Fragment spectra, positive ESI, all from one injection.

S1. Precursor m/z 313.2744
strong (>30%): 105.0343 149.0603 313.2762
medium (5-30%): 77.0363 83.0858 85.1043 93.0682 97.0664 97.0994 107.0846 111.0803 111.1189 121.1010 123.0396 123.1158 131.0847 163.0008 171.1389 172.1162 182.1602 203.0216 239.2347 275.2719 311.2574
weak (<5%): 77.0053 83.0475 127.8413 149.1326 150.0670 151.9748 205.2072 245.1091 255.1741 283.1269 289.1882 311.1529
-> Low-mass fragments fit 111.0803 C7H11O+, 83.0858 C6H11+. Retention time: 6.6 min.

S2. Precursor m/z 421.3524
strong (>30%): 85.1001 89.0592 133.0851 182.0811 239.1493 [C10H23O6+]
medium (5-30%): 77.0047 91.0560 97.0985 99.1133 107.0841 123.0824 133.0570 134.0974 136.0764 137.1312 151.0986 158.1638 162.9807 177.1116 180.9911 183.2064 184.0712 195.1199 237.0533 240.1516 250.1445 258.9972 273.1024 277.0903 305.2434 348.3366 376.2330 415.1759 421.3510 [C23H49O6+ precursor]
weak (<5%): 194.2033 351.8037
-> C23H49O6+; most likely C23H48O6 as [M+H]+. No structure assigned. Class: Organooxygen compounds. Retention time: 6.3 min.
Possible structures for C23H48O6 [M+H]+ (probability): 2-[2-[2-[2-(2-tridecoxyethoxy)ethoxy]ethoxy]ethoxy]ethanol, CCCCCCCCCCCCCOCCOCCOCCOCCOCCO 39%; CCCCCCCC(CCCCC)OCCOCCOCCOCCOCCO 3%; something else 58%

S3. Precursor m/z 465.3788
strong (>30%): 89.0591 133.0860 177.1135 283.1779
medium (5-30%): 81.0716 85.0990 86.1017 90.0636 93.0711 97.0660 99.1183 111.0426 111.1137 113.1342 119.0853 [C9H11+] 121.0996 127.1488 [C9H19+] 130.0773 131.0838 132.0999 137.1313 151.0994 183.2153 195.1170 217.2048 239.1498 [C10H23O6+] 269.1750 403.3216 427.3131 427.3582 428.3635 438.1853 445.3165 445.3745 446.3641 465.3817 [C25H53O7+ precursor]
-> C25H53O7+; most likely C25H52O7 as [M+H]+. No structure assigned. Class: Organooxygen compounds. Retention time: 6.3 min.
Possible structures for C25H52O7 [M+H]+ (probability): CCCCCCCCCCCCCOCCOCCOCCOCCOCCOCCO 39%; CCCCCCC(CCCCC)COCCOCCOCCOCCOCCOCCO 3%; CCCCCCCCC(CCCC)OCCOCCOCCOCCOCCOCCO 3%; something else 55%

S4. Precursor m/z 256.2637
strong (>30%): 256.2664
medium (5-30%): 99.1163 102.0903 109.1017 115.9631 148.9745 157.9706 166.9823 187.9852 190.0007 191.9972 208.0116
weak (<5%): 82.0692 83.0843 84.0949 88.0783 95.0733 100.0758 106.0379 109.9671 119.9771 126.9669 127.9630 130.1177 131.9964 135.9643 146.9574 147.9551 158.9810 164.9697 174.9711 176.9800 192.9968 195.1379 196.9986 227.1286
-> Low-mass fragments fit 100.0758 C5H10NO+, 99.1163 C7H15+. Retention time: 6.6 min.

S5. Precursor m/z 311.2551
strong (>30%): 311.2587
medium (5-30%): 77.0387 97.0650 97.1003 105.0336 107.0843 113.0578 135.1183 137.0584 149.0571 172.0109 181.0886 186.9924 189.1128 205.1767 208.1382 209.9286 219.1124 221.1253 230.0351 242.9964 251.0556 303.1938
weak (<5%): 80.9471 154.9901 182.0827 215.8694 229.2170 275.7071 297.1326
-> Low-mass fragments fit 97.0650 C6H9O+, 77.0387 C6H5+. Retention time: 6.5 min.

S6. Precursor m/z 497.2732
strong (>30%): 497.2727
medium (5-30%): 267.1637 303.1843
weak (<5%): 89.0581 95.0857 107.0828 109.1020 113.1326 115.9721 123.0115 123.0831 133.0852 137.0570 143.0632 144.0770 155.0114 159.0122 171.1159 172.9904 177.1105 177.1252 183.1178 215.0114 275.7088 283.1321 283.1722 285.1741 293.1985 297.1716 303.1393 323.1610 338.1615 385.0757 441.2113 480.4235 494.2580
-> Best ion formula, uncertain: C24H42NaO9+. Another ion of the same compound would help confirm this. Retention time: 6.5 min.

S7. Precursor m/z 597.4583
strong (>30%): 89.0593 [C4H9O2+] 133.0861 [C6H13O3+]
medium (5-30%): 85.1008 [C6H13+] 87.0437 [C4H7O2+] 99.1155 113.1318 [C8H17+] 117.0921 125.1332 [C9H17+] 127.1478 [C9H19+] 177.1128 [C8H17O4+] 178.1142 183.2106 [C13H27+] 219.0180 221.1398 271.2674 414.3846 415.2590 416.2578 422.2551 595.2471 597.4513 [C31H65O10+ precursor]
weak (<5%): 81.0697 [C6H9+] 83.0829 128.1546 175.1227 179.1304 239.1476 247.1756 255.1796 265.1667 308.9494 365.1363 367.2053 369.1952 386.2050 449.3626 [C28H49O4+]
-> C31H65O10+; most likely C31H64O10 as [M+H]+. No structure assigned. Class: Organooxygen compounds. Retention time: 6.3 min.
Possible structures for C31H64O10 [M+H]+ (probability): CCCCCCCCCCCCCOCCOCCOCCOCCOCCOCCOCCOCCOCCO 35%; CCCCCCCCCCC(C)COCCOCCOCCOCCOCCOCCOCCOCCOCCO 4%; CC(C)CCCCCCCCCCOCCOCCOCCOCCOCCOCCOCCOCCOCCO 4%; CCCCCCCC(CCCCC)OCCOCCOCCOCCOCCOCCOCCOCCOCCO 3%; something else 54%

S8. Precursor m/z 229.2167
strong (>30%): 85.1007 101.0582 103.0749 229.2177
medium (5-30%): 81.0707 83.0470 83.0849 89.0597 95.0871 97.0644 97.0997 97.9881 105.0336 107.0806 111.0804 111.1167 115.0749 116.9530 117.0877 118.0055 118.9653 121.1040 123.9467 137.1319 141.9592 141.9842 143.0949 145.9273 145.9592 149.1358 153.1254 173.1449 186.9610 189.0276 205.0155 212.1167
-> Low-mass fragments fit 115.0749 C6H11O2+, 111.1167 C8H15+, 103.0749 C5H11O2+, 89.0597 C4H9O2+, 85.1007 C6H13+. Often a marker: 89.0597 (polyethylene glycol unit); isomers are possible. Retention time: 6.5 min.

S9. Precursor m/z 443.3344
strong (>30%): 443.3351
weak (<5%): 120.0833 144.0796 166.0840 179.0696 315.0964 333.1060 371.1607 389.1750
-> The ion is C23H48NaO6+. Another ion of the same compound would help confirm this. Retention time: 6.2 min.

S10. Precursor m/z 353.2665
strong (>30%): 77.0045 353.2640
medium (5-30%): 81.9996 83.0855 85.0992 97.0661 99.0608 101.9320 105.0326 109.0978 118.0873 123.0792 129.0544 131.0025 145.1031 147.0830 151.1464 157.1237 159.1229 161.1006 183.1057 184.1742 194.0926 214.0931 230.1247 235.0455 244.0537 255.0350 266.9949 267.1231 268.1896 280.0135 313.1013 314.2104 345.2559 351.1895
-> Low-mass fragments fit 129.0544 C6H9O3+, 83.0855 C6H11+. Retention time: 6.6 min.

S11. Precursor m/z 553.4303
strong (>30%): 89.0590 [C4H9O2+] 133.0869
medium (5-30%): 83.0852 [C6H11+] 85.1020 [C6H13+] 86.1053 95.0087 99.1148 100.1235 113.1337 115.9693 117.0925 117.9600 125.1329 [C9H17+] 177.1136 183.2122 193.0176 212.9135 227.2408 265.1573 283.1787 309.1966 343.1035 371.2277 [C16H35O9+] 425.9934 480.9894 551.3544
weak (<5%): 90.0629 137.1491 178.0815 195.0894 318.2030 399.3251 441.5116 474.6615 498.5251 550.4243
-> Best ion formula, uncertain: C29H61O9+. This scan alone may not settle the call. Retention time: 6.4 min.

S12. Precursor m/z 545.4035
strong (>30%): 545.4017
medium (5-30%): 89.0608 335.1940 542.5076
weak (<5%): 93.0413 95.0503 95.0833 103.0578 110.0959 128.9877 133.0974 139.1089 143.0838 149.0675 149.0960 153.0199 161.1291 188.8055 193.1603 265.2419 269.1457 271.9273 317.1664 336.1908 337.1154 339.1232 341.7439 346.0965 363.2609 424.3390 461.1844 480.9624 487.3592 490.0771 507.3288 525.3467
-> Low-mass fragments fit 149.0960 C10H13O+, 133.0974 C5H13N2O2+, 110.0959 C7H12N+. Retention time: 6.4 min.

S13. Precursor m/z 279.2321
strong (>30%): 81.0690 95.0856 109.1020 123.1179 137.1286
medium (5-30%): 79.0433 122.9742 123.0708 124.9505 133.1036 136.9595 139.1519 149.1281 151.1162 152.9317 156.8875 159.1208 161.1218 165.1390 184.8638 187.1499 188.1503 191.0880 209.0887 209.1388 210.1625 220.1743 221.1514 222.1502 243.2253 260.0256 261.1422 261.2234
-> The ion is C18H31O2+. Retention time: 6.5 min.

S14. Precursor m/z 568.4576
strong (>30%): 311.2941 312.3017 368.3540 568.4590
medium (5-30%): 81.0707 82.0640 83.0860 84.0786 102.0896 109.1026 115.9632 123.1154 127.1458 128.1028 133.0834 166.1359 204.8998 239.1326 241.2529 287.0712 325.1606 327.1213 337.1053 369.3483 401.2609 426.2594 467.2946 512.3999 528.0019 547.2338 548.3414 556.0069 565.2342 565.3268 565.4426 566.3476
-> Best ion formula, uncertain: C33H62NO6+. Retention time: 6.6 min.

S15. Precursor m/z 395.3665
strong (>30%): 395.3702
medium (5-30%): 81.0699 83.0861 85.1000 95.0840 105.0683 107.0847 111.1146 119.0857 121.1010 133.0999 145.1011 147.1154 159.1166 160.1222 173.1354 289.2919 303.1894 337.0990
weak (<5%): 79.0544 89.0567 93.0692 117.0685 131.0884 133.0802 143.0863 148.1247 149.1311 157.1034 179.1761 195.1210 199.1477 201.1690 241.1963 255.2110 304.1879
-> Low-mass fragments fit 159.1166 C12H15+, 145.1011 C11H13+, 121.1010 C9H13+, 119.0857 C9H11+, 81.0699 C6H9+, 79.0544 C6H7+. Retention time: 6.5 min.

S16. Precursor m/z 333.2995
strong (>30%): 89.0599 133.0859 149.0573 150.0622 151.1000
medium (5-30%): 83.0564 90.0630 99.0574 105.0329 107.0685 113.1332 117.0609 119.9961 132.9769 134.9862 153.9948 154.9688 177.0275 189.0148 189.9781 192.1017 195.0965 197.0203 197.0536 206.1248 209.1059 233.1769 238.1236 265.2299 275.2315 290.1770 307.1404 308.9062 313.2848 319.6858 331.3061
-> The ion is C19H41O4+. This scan alone may not settle the call. Much of the strong signal is not assigned to this ion. Retention time: 6.4 min.

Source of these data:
Sample origin: Homo sapiens
Instrument: maXis
Study design: Longitudinal fecal metabolomics of human infant stool samples collected at about months of age. The design is observational, with sample groups such as delivery mode (C-section or vaginal) and recent antibiotic use.
Run details: material: stool; clinical group: vaginal birth; extract: 90% EtOH; treatment: antibiotic use within <1 week
Title: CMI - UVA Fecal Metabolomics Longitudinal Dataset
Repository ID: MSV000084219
